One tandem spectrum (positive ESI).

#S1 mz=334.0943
83.050/1;
95.050/4 [C6H7O+];
100.076/1 [C5H10NO+];
101.060/1 [C5H9O2+];
113.060/9 [C6H9O2+];
118.086/16 [C5H12NO2+];
195.077/1 [C9H11N2O3+ (loss of C3H6N3NaS)];
196.080/2;
230.139/15 [C10H17N5Na+ (loss of C2O3S)];
334.094/100 [C12H17N5NaO3S+ (precursor)]
C12H17N5NaO3S+; most likely C12H17N5O3S as [M+Na]+. No structure assigned. Another ion of the same compound would help confirm this. Retention time: 3.7 min.

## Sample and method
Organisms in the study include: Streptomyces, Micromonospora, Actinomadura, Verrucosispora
MS platform: Q Exactive
Run details: medium: medium A1; method: Q Exactive, C18, positive mode; strain: PTE-028; time: 7 days; material: bacterial culture crude extract; extract: ethyl acetate
Study: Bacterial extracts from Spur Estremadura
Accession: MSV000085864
